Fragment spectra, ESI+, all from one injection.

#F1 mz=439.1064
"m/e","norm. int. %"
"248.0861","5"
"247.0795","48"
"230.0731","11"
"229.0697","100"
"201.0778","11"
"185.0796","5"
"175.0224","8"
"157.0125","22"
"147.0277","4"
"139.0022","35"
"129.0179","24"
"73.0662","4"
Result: Ion formula probably C16H23O14+. Eluted at 3.0 min.
Peak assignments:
- 129.0179 C5H5O4+
- 147.0277 C5H7O5+
- 157.0125 C6H5O5+
- 175.0224 C6H7O6+
- 185.0796 C9H13O4+
- 229.0697 C10H13O6+
- 247.0795 C10H15O7+
Possible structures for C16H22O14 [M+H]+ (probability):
- 29% O=C(O)CC(O)(CC(=O)OCCCCOC(=O)CC(O)(CC(=O)O)C(=O)O)C(=O)O
- 12% CCC(COC(=O)CC(O)(CC(=O)O)C(=O)O)OC(=O)CC(O)(CC(=O)O)C(=O)O
- 7% CC(COC(=O)CC(O)(CC(=O)O)C(=O)O)COC(=O)CC(O)(CC(=O)O)C(=O)O
- 5% CC(CCOC(=O)CC(O)(CC(=O)O)C(=O)O)OC(=O)CC(O)(CC(=O)O)C(=O)O
- 47% not listed

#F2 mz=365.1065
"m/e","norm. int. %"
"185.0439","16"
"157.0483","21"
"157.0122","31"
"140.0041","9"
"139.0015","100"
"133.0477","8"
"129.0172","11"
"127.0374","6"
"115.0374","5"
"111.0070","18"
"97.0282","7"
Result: Ion formula probably C14H21O11+. Eluted at 3.2 min.
Peak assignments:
- 97.0282 C5H5O2+
- 111.0070 C5H3O3+
- 115.0374 C5H7O3+
- 127.0374 C6H7O3+
- 129.0172 C5H5O4+
- 157.0122 C6H5O5+
- 157.0483 C7H9O4+
- 185.0439 C8H9O5+

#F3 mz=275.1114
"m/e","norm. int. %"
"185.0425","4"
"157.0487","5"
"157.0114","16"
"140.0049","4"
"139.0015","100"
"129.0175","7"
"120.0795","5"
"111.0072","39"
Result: Ion formula probably C12H19O7+. Eluted at 3.4 min.
Peak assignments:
- 111.0072 C5H3O3+
- 129.0175 C5H5O4+
- 157.0114 C6H5O5+
- 157.0487 C7H9O4+

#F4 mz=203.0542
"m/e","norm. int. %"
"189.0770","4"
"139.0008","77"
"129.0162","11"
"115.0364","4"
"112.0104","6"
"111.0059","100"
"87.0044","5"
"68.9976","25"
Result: The ion is C8H11O6+. This ion alone may not settle the call. Some main peaks are unassigned, so the spectrum may be mixed. Eluted at 3.5 min.

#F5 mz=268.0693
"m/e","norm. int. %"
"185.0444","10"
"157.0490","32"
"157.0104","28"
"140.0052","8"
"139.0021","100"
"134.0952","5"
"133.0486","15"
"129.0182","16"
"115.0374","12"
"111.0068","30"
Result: By mass alone: 129.0182 C5H5O4+, 111.0068 C5H3O3+. No formula scored well. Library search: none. Eluted at 3.5 min.

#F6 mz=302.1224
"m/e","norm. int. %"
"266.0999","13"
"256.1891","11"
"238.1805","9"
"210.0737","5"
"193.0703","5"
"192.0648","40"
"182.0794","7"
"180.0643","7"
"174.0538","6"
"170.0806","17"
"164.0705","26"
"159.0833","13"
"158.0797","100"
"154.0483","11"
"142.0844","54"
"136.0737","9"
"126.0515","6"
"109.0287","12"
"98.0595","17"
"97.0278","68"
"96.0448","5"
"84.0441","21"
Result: Mass differences fit 2 H2O to 266.0999, C5H8O4 to 170.0806. By mass alone: 170.0806 C8H12NO3+, 109.0287 C6H5O2+, 84.0441 C4H6NO+. Often a marker: 84.0441 (glutamate or glutamine fragment); isomers are possible. No formula scored well. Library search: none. Eluted at 3.5 min.

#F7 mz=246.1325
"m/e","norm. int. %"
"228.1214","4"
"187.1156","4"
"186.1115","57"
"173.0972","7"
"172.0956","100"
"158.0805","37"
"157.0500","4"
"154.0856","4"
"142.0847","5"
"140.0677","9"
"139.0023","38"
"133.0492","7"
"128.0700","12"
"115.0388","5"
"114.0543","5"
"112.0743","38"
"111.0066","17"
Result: Likely formula C11H19NO5 ([M+H]+, ion C11H20NO5+). Eluted at 3.5 min.
Peak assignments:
- 111.0066 C5H3O3+
- 112.0743 C6H10NO+
- 114.0543 C5H8NO2+
- 115.0388 C5H7O3+
- 128.0700 C6H10NO2+
- 133.0492 C5H9O4+
- 142.0847 C7H12NO2+
- 154.0856 C8H12NO2+
- 158.0805 C7H12NO3+
- 172.0956 C8H14NO3+
- 186.1115 C9H16NO3+
- 228.1214 C11H18NO4+

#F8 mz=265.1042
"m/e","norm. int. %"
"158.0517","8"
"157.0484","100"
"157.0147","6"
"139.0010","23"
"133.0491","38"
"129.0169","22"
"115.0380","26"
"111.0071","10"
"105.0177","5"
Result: Ion formula probably C12H18NaO5+. This ion alone may not settle the call. Eluted at 3.6 min.
Peak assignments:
- 105.0177 C3H5O4+
- 111.0071 C5H3O3+
- 115.0380 C5H7O3+
- 129.0169 C5H5O4+
- 133.0491 C5H9O4+
- 157.0484 C7H9O4+

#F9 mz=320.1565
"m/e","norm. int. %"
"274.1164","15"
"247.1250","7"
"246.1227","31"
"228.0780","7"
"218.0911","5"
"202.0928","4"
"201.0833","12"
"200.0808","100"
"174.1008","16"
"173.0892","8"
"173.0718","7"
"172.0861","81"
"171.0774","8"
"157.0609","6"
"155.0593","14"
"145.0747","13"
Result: No formula scored well. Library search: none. Eluted at 3.6 min.

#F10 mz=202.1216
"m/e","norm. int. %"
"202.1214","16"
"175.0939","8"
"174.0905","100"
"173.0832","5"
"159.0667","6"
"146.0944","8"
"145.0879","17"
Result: [M+H]+ of C13H15NO; a weak lead is 6-ethoxy-2,4-dimethylquinoline, CCOc1ccc2nc(C)cc(C)c2c1 or something close to it. Eluted at 3.7 min.
Peak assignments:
- 145.0879 C10H11N+•
- 174.0905 C11H12NO+
- 202.1214 C13H16NO+ precursor
Possible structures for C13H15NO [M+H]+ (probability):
- 47% 6-ethoxy-2,4-dimethylquinoline, CCOc1ccc2nc(C)cc(C)c2c1
- 53% not listed

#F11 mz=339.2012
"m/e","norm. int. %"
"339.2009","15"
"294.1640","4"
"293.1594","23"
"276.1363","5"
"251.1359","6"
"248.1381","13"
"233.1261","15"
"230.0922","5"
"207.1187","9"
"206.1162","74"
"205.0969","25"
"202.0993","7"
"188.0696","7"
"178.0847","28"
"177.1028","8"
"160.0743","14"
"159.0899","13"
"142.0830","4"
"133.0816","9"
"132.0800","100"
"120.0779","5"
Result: Mass differences fit C2H6O to 293.1594, C3H9NO2 to 248.1381. By mass alone: 132.0800 C9H10N+. Ranked ion formulas (unconfirmed): C16H27N4O4+ (65% of fragment height). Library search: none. Eluted at 4.0 min.

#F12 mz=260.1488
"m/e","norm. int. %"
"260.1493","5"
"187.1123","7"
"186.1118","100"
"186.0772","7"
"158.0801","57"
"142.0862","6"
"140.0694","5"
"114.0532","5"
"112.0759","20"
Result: Likely formula C12H21NO5 ([M+H]+, ion C12H22NO5+). Eluted at 4.1 min.
Peak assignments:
- 112.0759 C6H10NO+
- 140.0694 C7H10NO2+
- 142.0862 C7H12NO2+
- 158.0801 C7H12NO3+
- 186.1118 C9H16NO3+
- 260.1493 C12H22NO5+ precursor
Possible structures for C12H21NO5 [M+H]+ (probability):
- 7% CCOC(=O)CN1CCC(C(=O)OCC)C(O)C1 (in silico)
- 4% diethyl (2S)-2-(propanoylamino)pentanedioate, CCOC(=O)CCC(NC(=O)CC)C(=O)OCC
- 89% not listed

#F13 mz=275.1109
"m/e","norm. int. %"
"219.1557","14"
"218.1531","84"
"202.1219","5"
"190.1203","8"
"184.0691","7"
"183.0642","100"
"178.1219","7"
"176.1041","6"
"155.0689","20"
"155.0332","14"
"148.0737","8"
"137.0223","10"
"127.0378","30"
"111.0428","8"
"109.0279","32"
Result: Likely formula C12H18O7 ([M+H]+, ion C12H19O7+). Eluted at 4.2 min.
Peak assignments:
- 109.0279 C6H5O2+
- 111.0428 C6H7O2+
- 127.0378 C6H7O3+
- 137.0223 C7H5O3+
- 155.0332 C7H7O4+
- 155.0689 C8H11O3+
- 183.0642 C9H11O4+

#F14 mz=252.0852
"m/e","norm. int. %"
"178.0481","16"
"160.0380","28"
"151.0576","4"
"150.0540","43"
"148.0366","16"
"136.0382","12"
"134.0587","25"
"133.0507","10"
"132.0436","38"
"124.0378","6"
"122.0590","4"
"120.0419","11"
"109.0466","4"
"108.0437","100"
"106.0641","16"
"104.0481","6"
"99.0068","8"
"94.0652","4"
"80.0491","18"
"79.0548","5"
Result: Likely formula C12H13NO5 ([M+H]+, ion C12H14NO5+). Eluted at 4.6 min.
Peak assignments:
- 79.0548 C6H7+
- 80.0491 C5H6N+
- 94.0652 C6H8N+
- 99.0068 C4H3O3+
- 104.0481 C7H6N+
- 106.0641 C7H8N+
- 108.0437 C6H6NO+
- 122.0590 C7H8NO+
- 124.0378 C6H6NO2+
- 132.0436 C8H6NO+
- 134.0587 C8H8NO+
- 136.0382 C7H6NO2+
- 150.0540 C8H8NO2+
- 160.0380 C9H6NO2+
- 178.0481 C9H8NO3+
Possible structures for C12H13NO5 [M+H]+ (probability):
- 9% CCOC(=O)CC1C(=O)OCc2ccc(C=O)n21 (in silico)
- 4% CCOC(=O)C1(C)Oc2ccccc2N(O)C1=O
- 87% not listed

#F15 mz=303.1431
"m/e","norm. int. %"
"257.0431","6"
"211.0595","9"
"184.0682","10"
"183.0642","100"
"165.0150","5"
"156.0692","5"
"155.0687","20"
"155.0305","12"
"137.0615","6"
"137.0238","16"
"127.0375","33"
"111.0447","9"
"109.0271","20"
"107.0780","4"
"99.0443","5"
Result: Ion formula probably C14H23O7+. Eluted at 4.7 min.
Peak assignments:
- 99.0443 C5H7O2+
- 109.0271 C6H5O2+
- 127.0375 C6H7O3+
- 155.0687 C8H11O3+
- 183.0642 C9H11O4+

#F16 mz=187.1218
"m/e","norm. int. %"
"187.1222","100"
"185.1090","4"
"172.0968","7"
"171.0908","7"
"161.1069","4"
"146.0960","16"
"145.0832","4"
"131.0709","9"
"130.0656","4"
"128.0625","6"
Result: The ion is C12H15N2+. Eluted at 5.1 min.

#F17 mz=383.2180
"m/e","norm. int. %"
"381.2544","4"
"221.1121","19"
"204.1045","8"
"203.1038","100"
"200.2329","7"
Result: Likely Dihydroactinidiolide, CC1(C)CCCC2(C)OC(=O)C=C12 (C11H16O2, [2M+Na]+). This ion alone may not settle the call. Eluted at 5.2 min.
Peak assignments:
- 203.1038 C11H16NaO2+

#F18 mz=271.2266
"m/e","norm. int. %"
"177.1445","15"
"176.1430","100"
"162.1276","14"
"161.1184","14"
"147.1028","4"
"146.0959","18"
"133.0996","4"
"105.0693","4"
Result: Ion formula probably C16H31O3+. This scan alone may not settle the call. Some main peaks are unassigned, so the spectrum may be mixed. Eluted at 5.3 min.

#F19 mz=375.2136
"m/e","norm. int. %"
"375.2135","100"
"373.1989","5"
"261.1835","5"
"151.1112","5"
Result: Ion formula probably C20H32NaO5+. Eluted at 5.5 min.
Peak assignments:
- 151.1112 C10H15O+
- 261.1835 C17H25O2+
- 375.2135 C20H32NaO5+ precursor

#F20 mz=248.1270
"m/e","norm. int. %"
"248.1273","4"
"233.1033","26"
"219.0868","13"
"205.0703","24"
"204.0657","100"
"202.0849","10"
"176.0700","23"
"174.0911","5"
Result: Likely formula C14H17NO3 ([M+H]+, ion C14H18NO3+). Eluted at 5.5 min.

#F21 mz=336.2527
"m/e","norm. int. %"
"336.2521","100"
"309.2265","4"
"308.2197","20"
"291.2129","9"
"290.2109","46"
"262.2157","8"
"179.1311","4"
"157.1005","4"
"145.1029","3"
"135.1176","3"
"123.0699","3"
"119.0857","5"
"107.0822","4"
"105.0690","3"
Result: Ion formula probably C20H34NO3+. Eluted at 5.6 min.
Peak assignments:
- 105.0690 C8H9+
- 119.0857 C9H11+
- 157.1005 C12H13+
- 262.2157 C17H28NO+
- 290.2109 C18H28NO2+
- 308.2197 C18H30NO3+
- 336.2521 C20H34NO3+ precursor

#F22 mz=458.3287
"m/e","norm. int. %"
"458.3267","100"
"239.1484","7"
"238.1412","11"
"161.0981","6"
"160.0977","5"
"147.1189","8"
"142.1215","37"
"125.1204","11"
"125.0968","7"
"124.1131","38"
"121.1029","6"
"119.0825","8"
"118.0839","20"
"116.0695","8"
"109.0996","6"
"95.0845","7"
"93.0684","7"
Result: By mass alone: 116.0695 C5H10NO2+, 95.0845 C7H11+. No formula scored well. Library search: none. Eluted at 5.7 min.

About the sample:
Source given for the study: food metagenome
Instrument: maXis
Study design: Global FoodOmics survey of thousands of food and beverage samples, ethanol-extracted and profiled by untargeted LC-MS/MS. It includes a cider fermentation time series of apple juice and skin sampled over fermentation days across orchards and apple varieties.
Run details: method: C18 reverse phase, positive ESI, maXis Impact HD; extract: ethanol-water; material: food
Title: GFOP - Food - Plate1-26;28
